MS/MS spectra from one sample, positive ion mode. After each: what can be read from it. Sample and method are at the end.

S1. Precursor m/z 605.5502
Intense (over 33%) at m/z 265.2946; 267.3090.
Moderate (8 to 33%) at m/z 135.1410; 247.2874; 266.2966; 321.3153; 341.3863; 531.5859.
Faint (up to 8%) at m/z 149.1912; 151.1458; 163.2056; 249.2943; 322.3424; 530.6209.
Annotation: The ion is C39H73O4+. A better scan would help confirm this. Retention 28.7 min.

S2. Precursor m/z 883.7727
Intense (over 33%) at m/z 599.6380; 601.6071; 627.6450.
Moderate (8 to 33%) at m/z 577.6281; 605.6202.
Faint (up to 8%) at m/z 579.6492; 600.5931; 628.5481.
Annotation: The ion is C55H104NaO6+. A better scan would help confirm this. Retention 28.7 min.

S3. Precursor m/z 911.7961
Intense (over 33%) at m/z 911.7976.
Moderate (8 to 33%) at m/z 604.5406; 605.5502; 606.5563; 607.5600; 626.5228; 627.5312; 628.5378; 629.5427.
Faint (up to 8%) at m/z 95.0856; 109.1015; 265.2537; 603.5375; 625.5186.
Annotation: Tentative composition C57H106NaO6+. Retention 28.8 min.

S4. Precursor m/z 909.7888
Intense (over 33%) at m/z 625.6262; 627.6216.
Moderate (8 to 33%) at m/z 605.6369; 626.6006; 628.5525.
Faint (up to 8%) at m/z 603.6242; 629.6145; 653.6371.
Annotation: The ion is C57H106NaO6+. A better scan would help confirm this. Retention 28.8 min.

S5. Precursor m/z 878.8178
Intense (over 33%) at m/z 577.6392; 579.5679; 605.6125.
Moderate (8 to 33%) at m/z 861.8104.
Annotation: Tentative composition C55H108NO6+. A better scan would help confirm this. Retention 28.8 min.

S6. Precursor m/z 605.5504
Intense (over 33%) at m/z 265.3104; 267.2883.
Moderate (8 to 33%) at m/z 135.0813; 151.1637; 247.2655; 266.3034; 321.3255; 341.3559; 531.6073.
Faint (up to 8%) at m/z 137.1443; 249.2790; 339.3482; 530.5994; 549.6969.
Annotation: The ion is C39H73O4+. A better scan would help confirm this. Retention 28.9 min.

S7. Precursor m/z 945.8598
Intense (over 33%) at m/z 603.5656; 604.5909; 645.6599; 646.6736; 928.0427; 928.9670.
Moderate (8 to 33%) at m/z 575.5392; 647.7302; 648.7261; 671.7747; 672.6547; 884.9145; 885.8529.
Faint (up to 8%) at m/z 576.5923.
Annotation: Tentative composition C59H113N2O6+. This ion alone may not settle the call. Retention 28.9 min.
Annotated peaks: m/z 885.8529 C58H111NO4+•; m/z 603.5656 C35H75N2O5+

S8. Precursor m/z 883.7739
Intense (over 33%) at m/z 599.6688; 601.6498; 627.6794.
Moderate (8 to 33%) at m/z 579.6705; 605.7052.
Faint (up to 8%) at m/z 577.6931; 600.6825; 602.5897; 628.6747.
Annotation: The ion is C55H104NaO6+. A better scan would help confirm this. Retention 28.9 min.

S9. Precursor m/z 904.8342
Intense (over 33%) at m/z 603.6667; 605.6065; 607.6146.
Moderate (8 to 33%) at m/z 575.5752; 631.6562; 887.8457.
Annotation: Tentative composition C57H110NO6+. Retention 28.9 min.

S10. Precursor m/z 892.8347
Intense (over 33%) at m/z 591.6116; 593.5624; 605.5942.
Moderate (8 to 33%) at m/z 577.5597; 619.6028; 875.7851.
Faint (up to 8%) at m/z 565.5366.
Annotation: Tentative composition C56H110NO6+. Retention 29.0 min.

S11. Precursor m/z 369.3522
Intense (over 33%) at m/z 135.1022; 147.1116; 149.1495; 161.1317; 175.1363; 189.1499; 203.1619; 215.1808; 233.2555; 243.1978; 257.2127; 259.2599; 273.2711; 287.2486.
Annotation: Tentative composition C27H45+. Much of the strong signal is not assigned to this ion. Retention 29.0 min.

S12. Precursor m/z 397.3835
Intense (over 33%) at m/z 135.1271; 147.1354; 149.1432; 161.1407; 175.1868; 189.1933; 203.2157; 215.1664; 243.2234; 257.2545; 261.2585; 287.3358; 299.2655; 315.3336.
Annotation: Tentative composition C29H49+. A better scan would help confirm this. Much of the strong signal is not assigned to this ion. Retention 29.1 min.

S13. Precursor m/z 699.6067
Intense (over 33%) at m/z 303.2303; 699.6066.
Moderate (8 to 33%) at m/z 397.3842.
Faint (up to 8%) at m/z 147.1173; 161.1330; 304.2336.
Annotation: [M+Na]+ of C47H80O2; probably SE 29:1/18:2, CCCCCC=CCC=CCCCCCCCC(=O)OC1CCC2(C)C(=CCC3C2CCC2(C)C(C(C)CCC(CC)C(C)C)CCC32)C1 or a near isomer. Retention 29.1 min.
Annotated peaks: m/z 699.6066 C47H80NaO2+ (precursor); m/z 397.3842 C29H49+; m/z 303.2303 C18H32NaO2+; m/z 161.1330 C12H17+; m/z 147.1173 C11H15+
Candidates for C47H80O2 [M+Na]+, with the chance of each: SE 29:1/18:2, CCCCCC=CCC=CCCCCCCCC(=O)OC1CCC2(C)C(=CCC3C2CCC2(C)C(C(C)CCC(CC)C(C)C)CCC32)C1, p=0.79; none of these, p=0.21

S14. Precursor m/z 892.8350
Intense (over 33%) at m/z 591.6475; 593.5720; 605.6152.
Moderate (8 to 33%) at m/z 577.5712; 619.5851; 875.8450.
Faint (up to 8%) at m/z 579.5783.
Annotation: Tentative composition C56H110NO6+. A better scan would help confirm this. Retention 29.1 min.

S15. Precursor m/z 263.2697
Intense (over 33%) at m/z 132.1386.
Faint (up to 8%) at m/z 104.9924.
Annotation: Tentative composition C14H35N2O2+. Retention 29.1 min.
Annotated peaks: m/z 132.1386 C7H18NO+

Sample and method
Species: Homo sapiens
Instrument: LTQ Velos ETD
Clinical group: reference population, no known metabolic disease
Method: LC-MS/MS lipidomics positive mode
Material: blood plasma
Project: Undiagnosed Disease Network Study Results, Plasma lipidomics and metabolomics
